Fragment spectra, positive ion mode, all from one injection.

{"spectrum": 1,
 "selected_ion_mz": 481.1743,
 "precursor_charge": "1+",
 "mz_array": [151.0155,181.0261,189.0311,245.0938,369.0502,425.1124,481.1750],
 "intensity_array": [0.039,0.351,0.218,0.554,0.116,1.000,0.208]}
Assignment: Precursor loses C4H8 to 425.1124. Formula candidates: C20H35O9P2+ 0.28; C25H31NaO6P+ 0.12. Retention 317 s.

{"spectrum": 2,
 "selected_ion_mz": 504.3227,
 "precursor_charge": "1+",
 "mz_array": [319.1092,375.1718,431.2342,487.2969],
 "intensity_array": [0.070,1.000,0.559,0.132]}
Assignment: Precursor loses NH3 to 487.2969. Fragments: 431.2342 C25H36O4P+, 375.1718 C21H28O4P+. Tentative composition C29H47NO4P+. (p = 0.59). Retention 321 s.
Candidates for C29H43O4P [M+NH4]+, with the chance of each: 0.47 CC(C)(C)c1cc2c(c(C(C)(C)C)c1)OP(=O)(O)Oc1c(cc(C(C)(C)C)cc1C(C)(C)C)C2; 0.53 other

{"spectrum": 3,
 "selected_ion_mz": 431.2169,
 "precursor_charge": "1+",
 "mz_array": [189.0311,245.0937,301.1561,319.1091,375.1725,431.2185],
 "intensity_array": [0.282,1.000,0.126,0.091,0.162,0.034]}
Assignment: Formula candidates: C21H36O7P+ 0.15. Retention 322 s.

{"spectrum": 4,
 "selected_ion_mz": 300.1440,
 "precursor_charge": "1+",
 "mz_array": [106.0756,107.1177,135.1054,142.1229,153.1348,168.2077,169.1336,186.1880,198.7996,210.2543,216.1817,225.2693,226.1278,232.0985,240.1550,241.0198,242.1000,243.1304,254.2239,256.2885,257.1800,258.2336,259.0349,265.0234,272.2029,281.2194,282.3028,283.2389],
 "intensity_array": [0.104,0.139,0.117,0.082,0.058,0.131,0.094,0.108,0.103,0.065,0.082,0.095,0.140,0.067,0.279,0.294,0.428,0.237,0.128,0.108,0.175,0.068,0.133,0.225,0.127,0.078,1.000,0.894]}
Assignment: By mass alone: 169.1336 C9H17N2O+, 142.1229 C8H16NO+. Retention 324 s.

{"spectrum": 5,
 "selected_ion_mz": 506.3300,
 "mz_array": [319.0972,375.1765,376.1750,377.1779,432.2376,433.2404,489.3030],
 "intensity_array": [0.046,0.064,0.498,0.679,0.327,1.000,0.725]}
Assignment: Precursor loses NH3 to 489.3030. Tentative composition C29H47NO4P+. The selected precursor is its M+2 isotope peak. Retention 354 s.

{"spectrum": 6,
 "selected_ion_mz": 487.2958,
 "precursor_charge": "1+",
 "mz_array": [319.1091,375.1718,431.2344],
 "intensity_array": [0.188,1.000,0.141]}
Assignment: Precursor loses C4H8 to 431.2344. Peaks explained: 431.2344 C25H36O4P+, 375.1718 C21H28O4P+, 319.1091 C17H20O4P+. Tentatively CC(C)(C)c1cc2c(c(C(C)(C)C)c1)OP(=O)(O)Oc1c(cc(C(C)(C)C)cc1C(C)(C)C)C2 (C29H43O4P, [M+H]+). (p = 0.54). Retention 360 s.
Candidates for C29H43O4P [M+H]+, with the chance of each: 0.54 CC(C)(C)c1cc2c(c(C(C)(C)C)c1)OP(=O)(O)Oc1c(cc(C(C)(C)C)cc1C(C)(C)C)C2; 0.04 CC(C)(C)c1ccc2c(C(C)(C)C)c1Cc1c(C(C)(C)C)ccc(c1C(C)(C)C)OP(=O)(O)O2; 0.04 COP1(=O)Oc2c(cc(C(C)(C)C)cc2C(C)(C)C)-c2cc(C(C)(C)C)cc(C(C)(C)C)c2O1; 0.04 CC(C)(C)c1cc2c(c(C(C)(C)C)c1)Cc1c(cc(C(C)(C)C)cc1C(C)(C)C)OP(=O)(O)O2; 0.34 other

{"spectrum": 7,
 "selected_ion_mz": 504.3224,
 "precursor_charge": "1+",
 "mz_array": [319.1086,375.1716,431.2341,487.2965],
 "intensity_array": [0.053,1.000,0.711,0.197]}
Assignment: Precursor loses NH3 to 487.2965. Main product ions: 431.2341 C25H36O4P+, 375.1716 C21H28O4P+. Tentative composition C29H47NO4P+. (p = 0.59). Retention 368 s.
Candidates for C29H43O4P [M+NH4]+, with the chance of each: 0.47 CC(C)(C)c1cc2c(c(C(C)(C)C)c1)OP(=O)(O)Oc1c(cc(C(C)(C)C)cc1C(C)(C)C)C2; 0.53 other

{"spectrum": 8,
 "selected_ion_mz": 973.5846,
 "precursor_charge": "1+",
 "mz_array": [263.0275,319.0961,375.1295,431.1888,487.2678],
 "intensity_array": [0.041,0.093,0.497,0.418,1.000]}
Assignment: Tentative composition C58H87O8P2+. A better scan would help confirm this. (p = 0.82). Retention 370 s.
Candidates for C29H43O4P [2M+H]+, with the chance of each: 0.30 CC(C)(C)c1cc2c(c(C(C)(C)C)c1)OP(=O)(O)Oc1c(cc(C(C)(C)C)cc1C(C)(C)C)C2; 0.70 other

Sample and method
Mass spectrometer: LTQ Velos ETD
Run type: pooled QC
Method: LC-MS/MS lipidomics, positive mode
Title: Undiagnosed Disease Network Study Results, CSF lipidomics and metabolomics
